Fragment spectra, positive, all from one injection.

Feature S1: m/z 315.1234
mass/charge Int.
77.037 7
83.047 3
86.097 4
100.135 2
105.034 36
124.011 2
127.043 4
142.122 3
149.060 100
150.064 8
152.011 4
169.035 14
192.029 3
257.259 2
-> C18H19O5+; most likely C18H18O5 as [M+H]+. No structure assigned. A better scan would help confirm this. Observed at 36 s.
Possible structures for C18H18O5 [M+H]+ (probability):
- Diethylene glycol dibenzoate, O=C(OCCOCCOC(=O)c1ccccc1)c1ccccc1 31%
- something else 69%

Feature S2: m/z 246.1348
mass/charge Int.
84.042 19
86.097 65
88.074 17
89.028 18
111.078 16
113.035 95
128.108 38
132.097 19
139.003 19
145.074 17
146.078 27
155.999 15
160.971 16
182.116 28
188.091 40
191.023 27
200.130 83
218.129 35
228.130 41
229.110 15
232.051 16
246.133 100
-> Mass differences fit CH2O2 to 200.130. The ion is C11H20NO5+. A better scan would help confirm this. Much of the strong signal is not assigned to this ion. Observed at 36 s.

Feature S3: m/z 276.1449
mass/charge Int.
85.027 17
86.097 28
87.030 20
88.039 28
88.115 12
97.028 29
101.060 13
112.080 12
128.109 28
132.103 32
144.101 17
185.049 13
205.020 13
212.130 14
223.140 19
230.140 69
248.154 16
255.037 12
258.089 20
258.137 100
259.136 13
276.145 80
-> Mass differences fit CH2O2 to 230.140. Fragments: 230.140 C11H20NO4+, 132.103 C6H14NO2+. The ion is C12H22NO6+. Observed at 37 s.

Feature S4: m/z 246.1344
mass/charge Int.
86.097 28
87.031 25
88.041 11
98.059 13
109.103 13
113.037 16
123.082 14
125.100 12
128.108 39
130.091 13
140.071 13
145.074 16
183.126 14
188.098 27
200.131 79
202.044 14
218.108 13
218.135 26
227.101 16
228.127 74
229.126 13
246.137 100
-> Small ions: 140.071 C7H10NO2+, 128.108 C7H14NO+. Observed at 37 s.

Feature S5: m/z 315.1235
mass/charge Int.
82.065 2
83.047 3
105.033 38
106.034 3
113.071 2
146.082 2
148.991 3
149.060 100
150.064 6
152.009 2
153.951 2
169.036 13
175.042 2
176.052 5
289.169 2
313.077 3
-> C18H19O5+; most likely C18H18O5 as [M+H]+. No structure assigned. A better scan would help confirm this. Observed at 37 s.
Possible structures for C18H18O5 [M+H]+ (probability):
- Diethylene glycol dibenzoate, O=C(OCCOCCOC(=O)c1ccccc1)c1ccccc1 31%
- something else 69%

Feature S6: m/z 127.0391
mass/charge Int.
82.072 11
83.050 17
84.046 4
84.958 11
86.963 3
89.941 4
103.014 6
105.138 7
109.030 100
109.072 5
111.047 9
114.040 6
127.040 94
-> Mass differences fit CO2 to 83.050. The ion is C6H7O3+. A better scan would help confirm this. Observed at 38 s.

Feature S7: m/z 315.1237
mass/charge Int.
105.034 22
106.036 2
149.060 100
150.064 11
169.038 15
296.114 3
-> C18H19O5+; most likely C18H18O5 as [M+H]+. No structure assigned. A better scan would help confirm this. Observed at 39 s.
Possible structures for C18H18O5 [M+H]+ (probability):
- Diethylene glycol dibenzoate, O=C(OCCOCCOC(=O)c1ccccc1)c1ccccc1 31%
- something else 69%

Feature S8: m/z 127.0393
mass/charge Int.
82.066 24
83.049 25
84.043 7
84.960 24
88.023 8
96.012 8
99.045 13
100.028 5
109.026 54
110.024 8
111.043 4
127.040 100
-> Mass differences fit CO to 99.045, CO2 to 83.049. The ion is C6H7O3+. A better scan would help confirm this. Observed at 39 s.

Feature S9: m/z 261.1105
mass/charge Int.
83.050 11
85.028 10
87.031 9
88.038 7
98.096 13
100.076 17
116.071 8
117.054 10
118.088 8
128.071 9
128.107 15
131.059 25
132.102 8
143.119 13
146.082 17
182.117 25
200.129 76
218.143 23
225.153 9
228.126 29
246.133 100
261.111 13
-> Tentative composition C13H18NaO4+. Another ion of the same compound would help confirm this. Much of the strong signal is not assigned to this ion. Observed at 42 s.

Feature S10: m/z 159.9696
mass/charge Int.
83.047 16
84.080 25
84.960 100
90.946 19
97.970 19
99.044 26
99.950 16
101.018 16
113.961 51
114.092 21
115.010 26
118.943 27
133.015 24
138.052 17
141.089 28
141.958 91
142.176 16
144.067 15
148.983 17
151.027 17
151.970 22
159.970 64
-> Mass differences fit H2O to 141.958. Tentative composition C4H2NO4S+. A better scan would help confirm this. Much of the strong signal is not assigned to this ion. Observed at 42 s.

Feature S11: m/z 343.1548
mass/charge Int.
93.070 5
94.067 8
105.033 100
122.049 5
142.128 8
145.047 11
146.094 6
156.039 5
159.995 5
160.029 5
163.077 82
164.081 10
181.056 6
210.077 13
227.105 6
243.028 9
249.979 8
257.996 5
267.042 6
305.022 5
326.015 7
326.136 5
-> Fragments: 105.033 C7H5O+, 93.070 C7H9+. C20H23O5+; most likely C20H22O5 as [M+H]+. No structure assigned. Much of the strong signal is not assigned to this ion. Observed at 42 s.

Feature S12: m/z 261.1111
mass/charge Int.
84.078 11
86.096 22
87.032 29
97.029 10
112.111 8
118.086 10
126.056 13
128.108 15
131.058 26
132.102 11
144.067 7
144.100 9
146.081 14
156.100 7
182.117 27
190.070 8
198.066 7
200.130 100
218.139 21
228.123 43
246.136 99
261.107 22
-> Small ions: 132.102 C6H14NO2+, 118.086 C5H12NO2+, 97.029 C5H5O2+, 86.096 C5H12N+. Often a marker: 86.096 (leucine or isoleucine immonium); isomers are possible. Observed at 42 s.

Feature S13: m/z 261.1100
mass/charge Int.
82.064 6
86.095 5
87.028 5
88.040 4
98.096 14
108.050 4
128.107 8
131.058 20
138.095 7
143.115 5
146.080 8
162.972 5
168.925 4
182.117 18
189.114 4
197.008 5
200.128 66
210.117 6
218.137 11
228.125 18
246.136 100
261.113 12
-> Tentative composition C13H18NaO4+. Another ion of the same compound would help confirm this. Much of the strong signal is not assigned to this ion. Observed at 43 s.

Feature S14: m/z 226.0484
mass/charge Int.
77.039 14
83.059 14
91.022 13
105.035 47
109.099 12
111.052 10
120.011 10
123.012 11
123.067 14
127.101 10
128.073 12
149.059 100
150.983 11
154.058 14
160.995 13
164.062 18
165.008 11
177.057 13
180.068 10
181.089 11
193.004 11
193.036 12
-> Tentative composition C11H9NNaO3+. Another ion of the same compound would help confirm this. Much of the strong signal is not assigned to this ion. Observed at 43 s.

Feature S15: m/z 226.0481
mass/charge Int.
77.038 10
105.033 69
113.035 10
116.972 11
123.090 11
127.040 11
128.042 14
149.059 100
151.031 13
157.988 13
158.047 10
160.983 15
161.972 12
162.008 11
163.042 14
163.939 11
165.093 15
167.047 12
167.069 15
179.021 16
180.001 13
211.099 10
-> Tentative composition C11H9NNaO3+. Another ion of the same compound would help confirm this. Observed at 44 s.

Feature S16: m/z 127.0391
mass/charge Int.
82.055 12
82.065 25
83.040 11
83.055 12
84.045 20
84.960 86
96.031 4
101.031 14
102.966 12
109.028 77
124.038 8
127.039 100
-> Mass differences fit H2O to 109.028. The ion is C6H7O3+. A better scan would help confirm this. Observed at 45 s.

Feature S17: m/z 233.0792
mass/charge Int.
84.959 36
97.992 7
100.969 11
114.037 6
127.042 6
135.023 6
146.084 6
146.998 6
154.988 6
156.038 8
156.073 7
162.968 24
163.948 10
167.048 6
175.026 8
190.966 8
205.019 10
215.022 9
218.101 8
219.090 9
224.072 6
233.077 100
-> Tentative composition C11H14NaO4+. Another ion of the same compound would help confirm this. Observed at 46 s.

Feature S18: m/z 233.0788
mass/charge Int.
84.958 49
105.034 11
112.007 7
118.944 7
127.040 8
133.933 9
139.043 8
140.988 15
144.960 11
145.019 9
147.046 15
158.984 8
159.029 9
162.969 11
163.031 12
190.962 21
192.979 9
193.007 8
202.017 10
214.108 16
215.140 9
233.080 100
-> Tentative composition C11H14NaO4+. Another ion of the same compound would help confirm this. Observed at 47 s.

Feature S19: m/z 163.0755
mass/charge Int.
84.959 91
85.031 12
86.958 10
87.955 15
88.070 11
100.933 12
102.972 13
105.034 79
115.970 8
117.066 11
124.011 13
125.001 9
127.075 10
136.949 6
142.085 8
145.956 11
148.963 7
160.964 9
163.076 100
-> The ion is C10H11O2+. May be an in-source fragment. Observed at 47 s.

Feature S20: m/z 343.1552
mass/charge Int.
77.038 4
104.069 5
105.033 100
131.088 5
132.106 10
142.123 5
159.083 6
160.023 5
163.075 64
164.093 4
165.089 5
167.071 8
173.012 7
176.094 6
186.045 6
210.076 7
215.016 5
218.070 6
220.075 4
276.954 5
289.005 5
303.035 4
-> Peaks explained: 167.071 C9H11O3+, 163.075 C10H11O2+, 105.033 C7H5O+, 77.038 C6H5+. [M+H]+ of C20H22O5; probably Di(propylene glycol) dibenzoate, CC(COCC(C)OC(=O)c1ccccc1)OC(=O)c1ccccc1 or a near isomer. Class: Benzene and substituted derivatives. Observed at 47 s.
Possible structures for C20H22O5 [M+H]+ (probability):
- Di(propylene glycol) dibenzoate, CC(COCC(C)OC(=O)c1ccccc1)OC(=O)c1ccccc1 43%
- 2-(2-benzoyloxypropoxy)propyl benzoate, CC(COC(=O)c1ccccc1)OCC(C)OC(=O)c1ccccc1 9%
- 3-(3-benzoyloxypropoxy)propyl benzoate, O=C(OCCCOCCCOC(=O)c1ccccc1)c1ccccc1 7%
- 3-(2-benzoyloxypropoxy)propyl benzoate, CC(COCCCOC(=O)c1ccccc1)OC(=O)c1ccccc1 3%
- something else 38%

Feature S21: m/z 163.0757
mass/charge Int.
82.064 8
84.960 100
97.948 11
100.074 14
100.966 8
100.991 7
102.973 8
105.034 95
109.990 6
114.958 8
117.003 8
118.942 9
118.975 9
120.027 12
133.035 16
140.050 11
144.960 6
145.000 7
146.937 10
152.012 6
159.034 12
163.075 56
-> The ion is C10H11O2+. May be an in-source fragment. Observed at 48 s.

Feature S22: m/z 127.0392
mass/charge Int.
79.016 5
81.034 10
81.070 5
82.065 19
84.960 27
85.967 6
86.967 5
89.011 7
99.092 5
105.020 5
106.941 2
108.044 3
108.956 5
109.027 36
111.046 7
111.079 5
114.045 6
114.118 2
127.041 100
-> Mass differences fit CH2O2 to 81.034. Small ions: 81.034 C5H5O+. Observed at 48 s.

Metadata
Organism: Homo sapiens
MS platform: maXis
This injection: cesarean delivery: No; clinical group: rotavirus vaccine responder; material: stool; extract: 90% ethanol; treatment: antibiotic use: <1 month
Study: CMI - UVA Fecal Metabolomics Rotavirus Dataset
